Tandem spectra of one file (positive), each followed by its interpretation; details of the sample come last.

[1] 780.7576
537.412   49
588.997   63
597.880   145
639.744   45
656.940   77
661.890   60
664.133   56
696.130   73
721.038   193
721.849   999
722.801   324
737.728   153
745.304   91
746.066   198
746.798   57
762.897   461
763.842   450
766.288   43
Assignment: Best ion formula, uncertain: C53H98NO2+. Some main peaks are unassigned, so the spectrum may be mixed. RT 76.8 min.

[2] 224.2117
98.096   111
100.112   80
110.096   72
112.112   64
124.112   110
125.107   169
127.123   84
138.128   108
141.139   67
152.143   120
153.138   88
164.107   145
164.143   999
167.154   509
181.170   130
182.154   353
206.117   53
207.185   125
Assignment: Likely formula C13H25N3 ([M+H]+, ion C13H26N3+). Confidence 0.87. RT 77.0 min.
Structure candidates for C13H25N3 [M+H]+, most likely first: CC(C)C1N2CC3(C)CN1CC(C)(C2)C3N, p=11%; none of these, p=89%
Assigned peaks: 207.185 C13H23N2+; 181.170 C11H21N2+; 167.154 C10H19N2+; 164.143 C11H18N+; 153.138 C9H17N2+; 152.143 C10H18N+; 141.139 C8H17N2+; 138.128 C9H16N+; 127.123 C7H15N2+; 125.107 C7H13N2+; 124.112 C8H14N+; 112.112 C7H14N+; 110.096 C7H12N+; 100.112 C6H14N+; 98.096 C6H12N+

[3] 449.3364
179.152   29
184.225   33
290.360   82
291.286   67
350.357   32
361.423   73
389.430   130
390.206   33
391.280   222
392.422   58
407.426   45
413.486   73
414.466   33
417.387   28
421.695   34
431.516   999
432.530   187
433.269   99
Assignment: Best ion formula, uncertain: C26H45N2O4+. A better scan would help confirm this. RT 77.1 min.

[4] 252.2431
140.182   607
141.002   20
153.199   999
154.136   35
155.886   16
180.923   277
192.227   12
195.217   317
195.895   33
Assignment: The ion is C15H30N3+. A better scan would help confirm this. Some main peaks are unassigned, so the spectrum may be mixed. RT 77.1 min.

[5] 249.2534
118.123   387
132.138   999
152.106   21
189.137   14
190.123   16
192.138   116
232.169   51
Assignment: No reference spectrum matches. No confident formula. Low-mass fragments fit 132.138 C7H18NO+, 118.123 C6H16NO+. RT 77.1 min.

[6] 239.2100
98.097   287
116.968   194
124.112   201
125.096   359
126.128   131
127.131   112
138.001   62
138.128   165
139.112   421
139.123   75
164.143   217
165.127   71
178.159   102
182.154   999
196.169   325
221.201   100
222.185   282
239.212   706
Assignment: Likely formula C14H26N2O ([M+H]+, ion C14H27N2O+). Confidence 0.70. RT 77.2 min.
Assigned peaks: 239.212 C14H27N2O+ precursor; 222.185 C14H24NO+; 221.201 C14H25N2+; 196.169 C12H22NO+; 182.154 C11H20NO+; 178.159 C12H20N+; 165.127 C11H17O+; 164.143 C11H18N+; 139.123 C8H15N2+; 139.112 C9H15O+; 138.128 C9H16N+; 126.128 C8H16N+; 125.096 C8H13O+; 124.112 C8H14N+; 98.097 C6H12N+

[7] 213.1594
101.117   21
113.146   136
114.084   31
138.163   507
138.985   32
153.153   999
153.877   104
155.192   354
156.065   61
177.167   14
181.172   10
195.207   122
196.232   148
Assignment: The ion is C11H21N2O2+. A better scan would help confirm this. Some main peaks are unassigned, so the spectrum may be mixed. RT 77.2 min.

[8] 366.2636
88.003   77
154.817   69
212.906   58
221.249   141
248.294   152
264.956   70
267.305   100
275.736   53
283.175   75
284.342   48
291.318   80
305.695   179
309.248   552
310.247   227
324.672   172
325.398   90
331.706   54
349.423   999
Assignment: Best ion formula, uncertain: C21H36NO4+. A better scan would help confirm this. Some main peaks are unassigned, so the spectrum may be mixed. RT 77.3 min.

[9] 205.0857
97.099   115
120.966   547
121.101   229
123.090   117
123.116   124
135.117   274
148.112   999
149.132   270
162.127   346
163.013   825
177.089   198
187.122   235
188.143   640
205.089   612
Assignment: Best ion formula, uncertain: C12H13O3+. A better scan would help confirm this. RT 77.4 min.

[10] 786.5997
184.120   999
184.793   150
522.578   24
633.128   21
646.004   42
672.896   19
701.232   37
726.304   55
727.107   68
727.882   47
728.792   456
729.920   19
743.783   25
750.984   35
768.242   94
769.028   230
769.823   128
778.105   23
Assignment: Best ion formula, uncertain: C44H85NO8P+. Some main peaks are unassigned, so the spectrum may be mixed. RT 77.5 min.

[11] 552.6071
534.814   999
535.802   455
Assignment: Best ion formula, uncertain: C37H78NO+. A better scan would help confirm this. RT 77.6 min.

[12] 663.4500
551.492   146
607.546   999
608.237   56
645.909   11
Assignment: The ion is C42H64O4P+. A better scan would help confirm this. Some main peaks are unassigned, so the spectrum may be mixed. RT 77.7 min.

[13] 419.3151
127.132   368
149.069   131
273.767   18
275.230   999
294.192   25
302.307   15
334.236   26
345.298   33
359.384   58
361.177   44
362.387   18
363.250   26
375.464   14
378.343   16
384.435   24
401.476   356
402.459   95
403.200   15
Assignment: Best ion formula, uncertain: C26H43O4+. A better scan would help confirm this. Some main peaks are unassigned, so the spectrum may be mixed. RT 78.0 min.

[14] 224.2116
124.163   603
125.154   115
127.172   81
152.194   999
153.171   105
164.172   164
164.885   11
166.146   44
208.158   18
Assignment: The ion is C13H26N3+. A better scan would help confirm this. Some main peaks are unassigned, so the spectrum may be mixed. RT 78.0 min.

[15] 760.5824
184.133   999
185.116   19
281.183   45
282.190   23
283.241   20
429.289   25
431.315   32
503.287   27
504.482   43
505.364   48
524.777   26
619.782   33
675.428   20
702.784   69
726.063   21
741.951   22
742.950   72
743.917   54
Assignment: Likely the lipid PC 34:1 (C42H82NO8P, [M+H]+). Confidence 0.89. RT 78.1 min.
Assigned peaks: 505.364 C27H54O6P+; 184.133 C10H18NO2+

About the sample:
Source: Homo sapiens
Mass spectrometer: LTQ Orbitrap Velos
Sample: method: lipidomics LC-MS/MS positive mode, HSS T3 column, LTQ Orbitrap Velos; material: primary human airway epithelial cells; time: 12 h; treatment: icMERS-CoV infection
Dataset: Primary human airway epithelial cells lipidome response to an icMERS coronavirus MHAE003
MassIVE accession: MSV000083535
